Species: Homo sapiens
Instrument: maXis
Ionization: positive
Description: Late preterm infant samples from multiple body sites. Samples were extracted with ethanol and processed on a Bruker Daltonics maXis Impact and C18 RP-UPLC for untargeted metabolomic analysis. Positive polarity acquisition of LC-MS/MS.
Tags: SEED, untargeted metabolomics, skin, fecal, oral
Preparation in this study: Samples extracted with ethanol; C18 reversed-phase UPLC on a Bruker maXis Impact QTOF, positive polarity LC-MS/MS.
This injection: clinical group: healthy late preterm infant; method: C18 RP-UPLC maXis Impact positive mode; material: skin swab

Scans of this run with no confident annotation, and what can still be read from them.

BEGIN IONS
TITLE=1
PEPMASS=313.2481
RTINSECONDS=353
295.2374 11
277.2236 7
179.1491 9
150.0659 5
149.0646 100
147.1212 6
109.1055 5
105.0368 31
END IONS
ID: Ion formula probably C17H33N2O3+. Another ion of the same compound would help confirm this. Much of the strong signal is not assigned to this ion.

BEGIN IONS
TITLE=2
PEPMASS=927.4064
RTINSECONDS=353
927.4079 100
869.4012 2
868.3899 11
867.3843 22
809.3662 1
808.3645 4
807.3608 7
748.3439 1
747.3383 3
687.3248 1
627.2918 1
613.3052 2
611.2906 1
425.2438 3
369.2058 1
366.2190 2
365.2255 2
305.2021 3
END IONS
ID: Mass differences fit C2H4O2 to 867.3843, C6H12O6 to 747.3383.

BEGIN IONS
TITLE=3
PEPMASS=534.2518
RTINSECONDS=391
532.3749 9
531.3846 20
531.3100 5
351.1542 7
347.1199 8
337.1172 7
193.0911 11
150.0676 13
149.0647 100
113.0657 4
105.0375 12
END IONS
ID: Candidate ion formulas, none certain: C28H40NO7S+, score 0.10.

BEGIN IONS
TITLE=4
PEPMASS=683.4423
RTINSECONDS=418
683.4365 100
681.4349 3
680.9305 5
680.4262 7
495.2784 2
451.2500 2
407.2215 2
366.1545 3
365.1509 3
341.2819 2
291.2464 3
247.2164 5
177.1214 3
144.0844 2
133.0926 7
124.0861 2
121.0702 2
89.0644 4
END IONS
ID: Ion formula probably C35H64NaO11+. This scan alone may not settle the call.

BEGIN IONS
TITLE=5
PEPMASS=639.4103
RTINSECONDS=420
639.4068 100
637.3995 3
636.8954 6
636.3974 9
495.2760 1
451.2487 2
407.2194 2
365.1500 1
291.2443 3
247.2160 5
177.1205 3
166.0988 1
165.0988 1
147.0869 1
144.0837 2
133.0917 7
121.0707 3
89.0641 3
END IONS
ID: Ion formula probably C33H60NaO10+. This scan alone may not settle the call.

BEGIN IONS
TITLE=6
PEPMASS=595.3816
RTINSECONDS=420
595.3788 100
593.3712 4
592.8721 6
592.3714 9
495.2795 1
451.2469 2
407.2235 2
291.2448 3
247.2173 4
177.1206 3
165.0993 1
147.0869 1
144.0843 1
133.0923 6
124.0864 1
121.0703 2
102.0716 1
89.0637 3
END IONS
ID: Ion formula probably C31H56NaO9+. This scan alone may not settle the call.

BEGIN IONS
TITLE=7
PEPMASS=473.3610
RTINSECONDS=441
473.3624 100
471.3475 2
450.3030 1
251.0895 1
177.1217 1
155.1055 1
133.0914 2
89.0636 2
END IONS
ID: Ion formula probably C30H49O4+.

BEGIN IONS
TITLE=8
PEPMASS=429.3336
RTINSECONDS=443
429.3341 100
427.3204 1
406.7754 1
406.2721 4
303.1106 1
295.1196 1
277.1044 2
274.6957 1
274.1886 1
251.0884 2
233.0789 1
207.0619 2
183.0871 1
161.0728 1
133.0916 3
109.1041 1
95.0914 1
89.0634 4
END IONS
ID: Ion formula probably C23H45N2O5+. Another ion of the same compound would help confirm this.

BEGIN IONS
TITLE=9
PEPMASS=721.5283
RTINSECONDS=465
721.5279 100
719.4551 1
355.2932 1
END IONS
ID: Ion formula probably C40H74NaO9+. Another ion of the same compound would help confirm this.

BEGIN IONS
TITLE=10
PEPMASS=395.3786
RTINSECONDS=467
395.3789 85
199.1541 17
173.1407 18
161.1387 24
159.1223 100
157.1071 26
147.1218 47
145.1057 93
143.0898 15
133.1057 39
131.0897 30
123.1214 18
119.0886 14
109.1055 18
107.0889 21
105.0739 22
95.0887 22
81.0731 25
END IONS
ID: No annotation.

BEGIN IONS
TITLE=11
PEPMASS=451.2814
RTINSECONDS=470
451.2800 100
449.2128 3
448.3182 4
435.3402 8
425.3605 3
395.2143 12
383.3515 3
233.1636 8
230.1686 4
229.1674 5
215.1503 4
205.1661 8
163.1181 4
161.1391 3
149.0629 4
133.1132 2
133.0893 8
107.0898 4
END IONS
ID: Ion formula probably C27H40NaO4+. Another ion of the same compound would help confirm this.

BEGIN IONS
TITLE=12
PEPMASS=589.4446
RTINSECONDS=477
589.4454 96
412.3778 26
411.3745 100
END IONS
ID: Candidate ion formulas, none certain: C31H61N2O8+, score 0.10.

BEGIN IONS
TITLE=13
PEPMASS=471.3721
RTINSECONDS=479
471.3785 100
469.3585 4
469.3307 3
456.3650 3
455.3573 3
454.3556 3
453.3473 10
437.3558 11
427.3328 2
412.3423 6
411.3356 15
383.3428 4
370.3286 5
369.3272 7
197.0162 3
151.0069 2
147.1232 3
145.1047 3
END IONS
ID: Unknown.

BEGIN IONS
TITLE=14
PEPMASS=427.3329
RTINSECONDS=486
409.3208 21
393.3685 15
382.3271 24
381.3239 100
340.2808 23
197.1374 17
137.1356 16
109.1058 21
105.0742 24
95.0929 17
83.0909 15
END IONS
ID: Mass differences fit H2O to 409.3208. Candidate ion formulas, none certain: C27H43N2O2+, score 0.76. The first would be C27H42N2O2 as [M+H]+. If C27H43N2O2+: fragments: 409.3208 C27H41N2O+, 381.3239 C26H41N2+.

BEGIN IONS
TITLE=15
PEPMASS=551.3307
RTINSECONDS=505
551.3309 100 C33H44FN2O4+ precursor
549.3909 3
549.3134 7
548.3895 1
496.2703 3
495.2700 5 C29H36FN2O4+ loss of C4H8
493.2490 2 C29H34FN2O4+ loss of C4H10
478.2600 2
477.2560 11 C29H34FN2O3+ loss of C4H10O
477.2042 1
452.2769 1
451.2780 4
450.2659 3
449.2613 9
421.1861 2 C26H26FO4+
338.1114 1
177.1198 1
END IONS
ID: Ion C33H44FN2O4+, likely [M+H]+ of C33H43FN2O4; structure open. This scan alone may not settle the call.
Possible structures for C33H43FN2O4 [M+H]+ (probability): Cc1nc2c(cc(C3CCC(C)(C)CC3)n2C)c(-c2cc(F)c3c(c2C)CCCO3)c1C(OC(C)(C)C)C(=O)O, p=0.27 | something else, p=0.73

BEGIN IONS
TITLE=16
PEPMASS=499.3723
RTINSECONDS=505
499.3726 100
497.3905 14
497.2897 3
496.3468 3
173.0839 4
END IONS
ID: Ion formula probably C30H52NaO4+. This scan alone may not settle the call.

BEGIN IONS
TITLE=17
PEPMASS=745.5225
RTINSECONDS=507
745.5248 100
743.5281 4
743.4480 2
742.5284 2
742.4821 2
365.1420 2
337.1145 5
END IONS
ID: Ion formula probably C38H79KN2O7P+. Another ion of the same compound would help confirm this.

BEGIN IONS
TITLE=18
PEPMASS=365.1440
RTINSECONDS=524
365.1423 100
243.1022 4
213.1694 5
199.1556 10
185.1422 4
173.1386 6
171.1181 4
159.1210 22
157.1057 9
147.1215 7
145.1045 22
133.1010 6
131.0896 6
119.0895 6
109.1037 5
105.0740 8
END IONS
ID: Candidate ion formulas, none certain: C20H21N4OS+, score 0.40.

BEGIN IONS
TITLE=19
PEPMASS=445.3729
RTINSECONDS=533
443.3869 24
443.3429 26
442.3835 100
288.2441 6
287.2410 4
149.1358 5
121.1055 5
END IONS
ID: Ion formula probably C29H49O3+. This scan alone may not settle the call. Much of the strong signal is not assigned to this ion.

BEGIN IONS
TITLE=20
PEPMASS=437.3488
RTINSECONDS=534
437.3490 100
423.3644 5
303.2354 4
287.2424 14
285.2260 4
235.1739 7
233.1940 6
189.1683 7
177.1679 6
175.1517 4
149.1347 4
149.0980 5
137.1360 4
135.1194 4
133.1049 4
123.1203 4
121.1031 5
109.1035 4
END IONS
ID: Small ions: 121.1031 C9H13+.

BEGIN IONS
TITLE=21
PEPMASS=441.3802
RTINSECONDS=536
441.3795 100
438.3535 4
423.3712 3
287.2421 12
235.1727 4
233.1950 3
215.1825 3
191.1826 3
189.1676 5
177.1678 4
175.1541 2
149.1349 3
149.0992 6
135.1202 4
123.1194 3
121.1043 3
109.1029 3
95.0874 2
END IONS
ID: Mass differences fit H2O to 423.3712. Small ions: 109.1029 C8H13+, 95.0874 C7H11+.

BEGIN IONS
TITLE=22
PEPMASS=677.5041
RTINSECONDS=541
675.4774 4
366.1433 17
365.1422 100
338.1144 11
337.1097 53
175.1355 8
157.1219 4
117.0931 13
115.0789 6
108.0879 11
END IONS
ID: Ion formula probably C37H70N2NaO7+. This scan alone may not settle the call.

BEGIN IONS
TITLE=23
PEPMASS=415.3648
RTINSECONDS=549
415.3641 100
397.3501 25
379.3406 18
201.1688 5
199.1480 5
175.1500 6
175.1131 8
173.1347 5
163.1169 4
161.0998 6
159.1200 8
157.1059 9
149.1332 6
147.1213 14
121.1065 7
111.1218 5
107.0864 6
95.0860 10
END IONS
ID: Mass differences fit 2 H2O to 379.3406. Small ions: 149.1332 C11H17+, 107.0864 C8H11+.

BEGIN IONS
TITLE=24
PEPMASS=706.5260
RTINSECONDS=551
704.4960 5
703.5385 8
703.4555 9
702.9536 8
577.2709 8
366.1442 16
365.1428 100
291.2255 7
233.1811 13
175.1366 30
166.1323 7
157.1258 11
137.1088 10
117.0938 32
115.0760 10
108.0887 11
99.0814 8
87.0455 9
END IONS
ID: Ion formula probably C41H73NO6P+. Another ion of the same compound would help confirm this.

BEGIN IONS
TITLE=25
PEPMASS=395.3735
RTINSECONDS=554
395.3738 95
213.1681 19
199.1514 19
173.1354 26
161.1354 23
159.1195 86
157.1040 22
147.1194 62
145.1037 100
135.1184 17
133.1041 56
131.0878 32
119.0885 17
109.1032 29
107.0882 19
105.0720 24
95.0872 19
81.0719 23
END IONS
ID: Small ions: 135.1184 C10H15+, 109.1032 C8H13+, 95.0872 C7H11+, 81.0719 C6H9+.
